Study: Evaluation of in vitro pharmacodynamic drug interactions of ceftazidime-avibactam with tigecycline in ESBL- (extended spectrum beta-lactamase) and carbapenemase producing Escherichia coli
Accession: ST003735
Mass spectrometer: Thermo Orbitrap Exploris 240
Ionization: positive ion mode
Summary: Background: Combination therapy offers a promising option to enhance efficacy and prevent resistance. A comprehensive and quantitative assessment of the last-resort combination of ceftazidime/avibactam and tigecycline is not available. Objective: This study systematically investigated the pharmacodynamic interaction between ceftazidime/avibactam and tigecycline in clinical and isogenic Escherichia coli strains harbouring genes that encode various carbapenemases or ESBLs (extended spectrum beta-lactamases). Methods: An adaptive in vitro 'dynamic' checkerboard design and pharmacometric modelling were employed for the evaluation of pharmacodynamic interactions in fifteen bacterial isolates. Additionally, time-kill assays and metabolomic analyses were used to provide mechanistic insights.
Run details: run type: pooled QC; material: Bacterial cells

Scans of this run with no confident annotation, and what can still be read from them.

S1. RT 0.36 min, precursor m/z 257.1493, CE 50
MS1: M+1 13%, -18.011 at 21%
70.0650:476[C4H8N+] 98.0600:974[C5H8NO+] 98.0964:999[C6H12N+] 126.0551:177[C6H8NO2+]
C12H21N2O4+; most likely C12H20N2O4 as [M+H]+. No structure assigned.

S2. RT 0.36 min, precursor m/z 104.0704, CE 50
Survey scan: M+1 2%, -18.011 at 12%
45.0334:45[C2H5O+ (loss of C2H5NO)] 56.0494:999[C3H6N+ (loss of CH4O2)] 57.0335:50[C3H5O+ (loss of CH5NO)] 58.0650:158[C3H8N+ (loss of CH2O2)] 61.0106:600 87.0444:55[C4H7O2+ (loss of NH3)] 104.0708:57[C4H10NO2+ precursor]
C4H10NO2+; most likely C4H9NO2 as [M+H]+. No structure assigned.
Candidates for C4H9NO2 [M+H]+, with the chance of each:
- (3-aminooxetan-3-yl)methanol, NC1(CO)COC1: 11%
- none of these: 89%

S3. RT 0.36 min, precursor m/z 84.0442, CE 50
41.0385:121[C3H5+ (loss of HNCO)] 54.9861:84 56.0494:909[C3H6N+ (loss of CO)] 84.0443:999[C4H6NO+ precursor]
C4H6NO+; most likely C4H5NO as [M+H]+. No structure assigned. The spectrum may be mixed.

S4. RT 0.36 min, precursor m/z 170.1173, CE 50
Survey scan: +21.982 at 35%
70.0653:999[C4H8N+] 71.9266:609 72.0809:723[C4H10N+ (loss of C5H6O2)] 99.0438:955[C5H7O2+ (loss of C4H9N)] 136.8558:589 170.1170:806[C9H16NO2+ precursor]
C9H16NO2+; most likely C9H15NO2 as [M+H]+. No structure assigned.
Candidates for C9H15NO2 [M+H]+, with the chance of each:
- 3-(diethylaminomethylidene)oxolan-2-one, CCN(C=C1CCOC1=O)CC: 8%
- 2-methyl-4-[(1-methylcyclopropyl)amino]but-2-enoic acid, CC(=CCNC1(C)CC1)C(=O)O: 3%
- none of these: 89%

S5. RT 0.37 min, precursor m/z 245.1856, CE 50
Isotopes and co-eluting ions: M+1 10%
69.0698:92[C5H9+] 70.0650:190[C4H8N+] 86.0963:999[C5H12N+] 98.0605:78[C5H8NO+] 120.0808:75[C8H10N+] 150.9207:33 181.0967:70
[M+H]+ of C12H24N2O3; a weak lead is H-Leu-Ile-OH, CCC(C)C(NC(=O)C(N)CC(C)C)C(=O)O or something close to it.

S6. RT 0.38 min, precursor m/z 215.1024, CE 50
58.0286:11 70.0650:999[C4H8N+] 72.0808:20 84.0444:22 98.0965:12 116.0711:12 132.0652:46[C5H10NO3+ (loss of C4H5NO)] 187.1240:14
C9H15N2O4+; most likely C9H14N2O4 as [M+H]+. No structure assigned. The spectrum may be mixed.

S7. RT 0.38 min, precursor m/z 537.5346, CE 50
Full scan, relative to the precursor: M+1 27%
88.9891:54 93.8672:51 117.8846:49 281.2966:150 282.2791:999[C18H36NO+] 299.3061:57[C18H39N2O+]
[M+H]+ of C34H68N2O2; a weak lead is N-[2-(hexadecanoylamino)ethyl]hexadecanamide, CCCCCCCCCCCCCCCC(=O)NCCNC(=O)CCCCCCCCCCCCCCC or something close to it. Likely class: Fatty Acyls.
Candidates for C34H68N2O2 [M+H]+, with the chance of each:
- N-[2-(hexadecanoylamino)ethyl]hexadecanamide, CCCCCCCCCCCCCCCC(=O)NCCNC(=O)CCCCCCCCCCCCCCC: 42%
- 2-hexyl-N-[2-(2-hexyldecanoylamino)ethyl]decanamide, CCCCCCCCC(CCCCCC)C(=O)NCCNC(=O)C(CCCCCC)CCCCCCCC: 4%
- none of these: 54%

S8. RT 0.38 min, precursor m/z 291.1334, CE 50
50.0594:49 61.0212:49 70.0651:79[C4H8N+] 98.0602:206[C5H8NO+] 98.0963:999[C6H12N+] 105.0818:48
C15H19N2O4+; most likely C15H18N2O4 as [M+H]+. No structure assigned. The spectrum may be mixed.

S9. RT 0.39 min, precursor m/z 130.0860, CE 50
41.0385:26 56.0493:109[C3H6N+ (loss of C3H6O2)] 57.0697:27 70.0651:19 84.0443:999[C4H6NO+ (loss of C2H6O)] 84.0806:800[C5H10N+ (loss of CH2O2)] 130.0862:201[C6H12NO2+ precursor]
[M+H]+ of C6H11NO2; best candidate, uncertain: Pipecolic acid, O=C(O)C1CCCCN1. The spectrum may be mixed.
Candidates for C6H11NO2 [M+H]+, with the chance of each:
- Pipecolic acid, O=C(O)C1CCCCN1: 70%
- none of these: 30%

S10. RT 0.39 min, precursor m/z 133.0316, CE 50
44.9792:312[CHS+ (loss of C4H8O2)] 53.0386:122[C4H5+ (loss of CH4O2S)] 57.0335:173[C3H5O+ (loss of C2H4OS)] 58.0369:83 58.9950:121[C2H3S+ (loss of C3H6O2)] 61.0105:999[C2H5S+ (loss of C3H4O2)] 71.8857:56 85.0285:162[C4H5O2+ (loss of CH4S)] 86.0961:89 87.0262:986[C4H7S+ (loss of CH2O2)] 87.0996:342 133.0315:298[C5H9O2S+ precursor]
C5H9O2S+; most likely C5H8O2S as [M+H]+. No structure assigned. The spectrum may be mixed.
Candidates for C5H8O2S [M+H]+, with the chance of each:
- 3-methylsulfanyloxolan-2-one, CSC1CCOC1=O: 19%
- none of these: 81%

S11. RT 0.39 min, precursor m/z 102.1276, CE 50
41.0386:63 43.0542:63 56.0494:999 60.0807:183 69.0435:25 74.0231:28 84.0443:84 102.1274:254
C6H16N+; most likely C6H15N as [M+H]+. No structure assigned. The spectrum may be mixed.

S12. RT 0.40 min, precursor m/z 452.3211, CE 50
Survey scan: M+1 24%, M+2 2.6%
55.0541:383[C4H7+] 57.0700:481[C4H9+] 89.0599:991[C4H9O2+] 148.9305:276 155.0704:999[C8H11O3+] 431.4866:276
[M+NH4]+ of C22H42O8; probably Bis[2-(2-butoxyethoxy)ethyl] hexandioate, CCCCOCCOCCOC(=O)CCCCC(=O)OCCOCCOCCCC or a near isomer.
Candidates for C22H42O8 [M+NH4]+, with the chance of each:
- Bis[2-(2-butoxyethoxy)ethyl] hexandioate, CCCCOCCOCCOC(=O)CCCCC(=O)OCCOCCOCCCC: 28%
- none of these: 72%

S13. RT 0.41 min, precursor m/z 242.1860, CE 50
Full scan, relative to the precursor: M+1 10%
72.0807:191[C4H10N+] 84.0806:814[C5H10N+] 85.0396:408[C3H5N2O+] 86.0963:839[C5H12N+] 112.0764:300[C6H10NO+] 113.1072:390[C6H13N2+] 141.1025:711[C7H13N2O+] 197.1647:378[C11H21N2O+ (loss of CH3NO)] 225.1608:999 242.1878:251[C12H24N3O2+ precursor]
C12H24N3O2+; most likely C12H23N3O2 as [M+H]+. No structure assigned.
Candidates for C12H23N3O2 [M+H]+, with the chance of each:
- 3-(4-aminobutyl)-6-(2-methylpropyl)piperazine-2,5-dione, CC(C)CC1NC(=O)C(CCCCN)NC1=O: 34%
- 3-(4-aminobutyl)-6-[(2S)-butan-2-yl]piperazine-2,5-dione, CCC(C)C1NC(=O)C(CCCCN)NC1=O (in silico): 12%
- none of these: 54%

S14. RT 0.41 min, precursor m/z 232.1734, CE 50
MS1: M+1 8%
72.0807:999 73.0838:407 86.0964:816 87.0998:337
[M+H]+ of C11H22N2O3; a weak lead is ValylIsoleucine, CCC(C)C(NC(=O)C(N)C(C)C)C(=O)O or something close to it. Likely class: Carboxylic acids and derivatives. What was isolated is the M+1 isotope of that ion.

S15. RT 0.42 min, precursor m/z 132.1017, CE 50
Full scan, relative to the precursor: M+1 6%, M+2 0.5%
41.0385:42[C3H5+ (loss of C3H9NO2)] 43.0541:27 44.0494:129[C2H6N+ (loss of C4H8O2)] 46.0286:31 56.0494:117[C3H6N+ (loss of C3H8O2)] 57.0334:368[C3H5O+ (loss of C3H9NO)] 58.0286:116[C2H4NO+ (loss of C4H10O)] 58.0650:36 61.0105:12 68.0494:54[C4H6N+ (loss of C2H8O2)] 69.0335:36 69.0698:61[C5H9+ (loss of CH5NO2)] 84.0444:62[C4H6NO+ (loss of C2H8O)] 86.0597:69[C4H8NO+ (loss of C2H6O)] 86.0963:999[C5H12N+ (loss of CH2O2)] 96.0442:17 102.1029:12 114.0547:40 132.1017:31[C6H14NO2+ precursor]
[M+H]+ of C6H13NO2; probably Leucine, CC(C)CC(N)C(=O)O or a near isomer. Likely class: Carboxylic acids and derivatives.
Candidates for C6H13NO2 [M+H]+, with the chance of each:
- Leucine, CC(C)CC(N)C(=O)O: 83%
- none of these: 17%

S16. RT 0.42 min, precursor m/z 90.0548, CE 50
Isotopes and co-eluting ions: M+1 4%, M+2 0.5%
41.9921:11 44.0494:999[C2H6N+ (loss of CH2O2)] 72.0804:18 73.8765:11 90.0550:57[C3H8NO2+ precursor]
[M+H]+ of C3H7NO2; a weak lead is Sarcosine, CNCC(=O)O or something close to it.
Candidates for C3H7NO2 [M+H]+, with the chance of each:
- Sarcosine, CNCC(=O)O: 37%
- none of these: 63%
